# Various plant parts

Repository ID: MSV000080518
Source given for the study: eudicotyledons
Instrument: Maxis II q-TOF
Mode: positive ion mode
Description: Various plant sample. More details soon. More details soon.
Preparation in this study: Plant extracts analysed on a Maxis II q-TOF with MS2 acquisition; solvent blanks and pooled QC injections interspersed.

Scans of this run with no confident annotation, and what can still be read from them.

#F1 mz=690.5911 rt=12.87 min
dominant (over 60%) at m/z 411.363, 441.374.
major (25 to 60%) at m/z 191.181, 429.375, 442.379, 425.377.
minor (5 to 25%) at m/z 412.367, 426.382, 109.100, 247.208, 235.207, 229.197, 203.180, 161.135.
Formula: undetermined. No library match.

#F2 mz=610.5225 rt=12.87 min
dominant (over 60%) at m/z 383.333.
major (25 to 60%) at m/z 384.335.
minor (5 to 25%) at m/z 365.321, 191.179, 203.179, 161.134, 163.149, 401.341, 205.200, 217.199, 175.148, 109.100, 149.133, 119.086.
Tentative formulas, best first: C40H68NO3+ 0.18. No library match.

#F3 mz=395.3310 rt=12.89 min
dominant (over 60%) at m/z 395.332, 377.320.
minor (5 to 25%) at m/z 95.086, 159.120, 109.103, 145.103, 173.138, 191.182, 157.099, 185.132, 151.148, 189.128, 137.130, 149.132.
Mass differences fit H2O to 377.320. Assigned ions: 377.320 C28H41+, 185.132 C14H17+, 109.103 C8H13+, 95.086 C7H11+. Tentative composition C28H43O+. (p = 0.75).
Chance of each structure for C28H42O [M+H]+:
  C=C1CCC(O)CC1=CC=C1CCCC2(C)C1CCC2C(C)C=CC(=C)C(C)C 0.13
  ergosta-5,7,22,24(28)-tetraen-3beta-ol, C=C(C=CC(C)C1CCC2C3=CC=C4CC(O)CCC4(C)C3CCC21C)C(C)C 0.09
  CC(C=CC(C)C1CCC2C3=CC=C4CCCCC4(C)C3CCC21C)=C(C)CO 0.04
  something else 0.74

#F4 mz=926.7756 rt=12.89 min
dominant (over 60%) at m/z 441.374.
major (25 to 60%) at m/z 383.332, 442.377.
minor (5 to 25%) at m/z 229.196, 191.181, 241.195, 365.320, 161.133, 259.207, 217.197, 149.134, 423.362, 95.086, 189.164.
Small ions: 95.086 C7H11+. Formula: undetermined. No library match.

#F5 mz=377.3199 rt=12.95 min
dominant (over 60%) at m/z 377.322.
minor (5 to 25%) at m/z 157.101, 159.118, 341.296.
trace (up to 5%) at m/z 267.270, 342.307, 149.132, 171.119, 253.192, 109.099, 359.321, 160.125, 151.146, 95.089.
Tentative composition C28H41+. This ion alone may not settle the call. (p = 0.72)

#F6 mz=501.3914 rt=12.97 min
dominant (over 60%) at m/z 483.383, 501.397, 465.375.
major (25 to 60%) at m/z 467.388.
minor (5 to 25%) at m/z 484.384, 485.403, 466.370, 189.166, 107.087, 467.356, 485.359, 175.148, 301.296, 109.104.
Mass differences fit H2O to 483.383. Tentative composition C32H53O4+. This ion alone may not settle the call. (p = 0.69)

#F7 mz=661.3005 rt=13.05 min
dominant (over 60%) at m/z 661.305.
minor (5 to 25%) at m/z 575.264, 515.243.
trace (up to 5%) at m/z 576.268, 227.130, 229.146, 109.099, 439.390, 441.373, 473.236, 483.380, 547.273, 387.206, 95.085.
Mass differences fit C6H10O4 to 515.243. Formula: undetermined. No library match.

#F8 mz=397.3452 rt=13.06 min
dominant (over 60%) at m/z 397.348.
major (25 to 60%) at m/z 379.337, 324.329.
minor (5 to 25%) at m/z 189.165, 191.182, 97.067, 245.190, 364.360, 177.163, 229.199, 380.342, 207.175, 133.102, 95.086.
Mass differences fit H2O to 379.337. Fragment formulas: 379.337 C28H43+, 245.190 C17H25O+, 189.165 C14H21+, 177.163 C13H21+. Tentative composition C28H45O+. (p = 0.85).
Chance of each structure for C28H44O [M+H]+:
  ergosta-5,7,24(28)-trien-3beta-ol, C=C(CCC(C)C1CCC2C3=CC=C4CC(O)CCC4(C)C3CCC21C)C(C)C 0.46
  something else 0.54

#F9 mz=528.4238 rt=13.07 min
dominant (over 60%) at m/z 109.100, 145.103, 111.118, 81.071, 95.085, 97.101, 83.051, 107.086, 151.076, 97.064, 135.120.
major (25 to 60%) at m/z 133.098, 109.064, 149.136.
Small ions: 111.118 C8H15+, 107.086 C8H11+, 97.101 C7H13+, 81.071 C6H9+. Formula: undetermined. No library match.

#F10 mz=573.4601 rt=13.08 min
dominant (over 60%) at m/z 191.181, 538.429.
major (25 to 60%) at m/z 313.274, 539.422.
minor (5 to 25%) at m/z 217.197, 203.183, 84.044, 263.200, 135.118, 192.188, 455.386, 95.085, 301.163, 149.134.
Formula: undetermined. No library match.

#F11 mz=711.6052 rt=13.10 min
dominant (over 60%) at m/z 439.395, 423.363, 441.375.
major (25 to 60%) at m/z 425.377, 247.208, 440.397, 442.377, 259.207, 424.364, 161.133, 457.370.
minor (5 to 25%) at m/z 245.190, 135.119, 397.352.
Formula: undetermined. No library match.

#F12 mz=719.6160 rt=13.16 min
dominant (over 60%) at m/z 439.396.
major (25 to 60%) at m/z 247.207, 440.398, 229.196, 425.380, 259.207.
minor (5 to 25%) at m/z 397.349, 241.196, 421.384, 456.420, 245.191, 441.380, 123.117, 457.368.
Formula: undetermined. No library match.

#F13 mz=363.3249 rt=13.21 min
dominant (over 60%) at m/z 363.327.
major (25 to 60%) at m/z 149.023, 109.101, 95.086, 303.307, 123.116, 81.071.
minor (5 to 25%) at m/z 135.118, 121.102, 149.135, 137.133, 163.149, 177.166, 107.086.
Fragments: 303.307 C22H39+, 109.101 C8H13+, 95.086 C7H11+, 81.071 C6H9+. Composition C24H43O2+; not identified further. (p = 1.00)

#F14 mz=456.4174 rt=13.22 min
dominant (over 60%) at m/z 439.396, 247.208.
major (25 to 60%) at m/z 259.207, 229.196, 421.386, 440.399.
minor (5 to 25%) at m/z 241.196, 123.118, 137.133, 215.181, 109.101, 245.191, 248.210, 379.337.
Tentative formulas, best first: C31H54NO+ 0.74. If right, neutral C31H53NO, [M+H]+. Under C31H54NO+: main product ions: 439.396 C31H51O+, 421.386 C31H49+, 259.207 C18H27O+, 247.208 C17H27O+, 241.196 C18H25+, 229.196 C17H25+. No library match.

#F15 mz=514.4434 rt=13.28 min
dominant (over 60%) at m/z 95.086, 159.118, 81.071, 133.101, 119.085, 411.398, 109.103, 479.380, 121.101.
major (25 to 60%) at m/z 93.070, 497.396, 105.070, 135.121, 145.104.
Small ions: 95.086 C7H11+, 93.070 C7H9+, 81.071 C6H9+. Formula: undetermined. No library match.
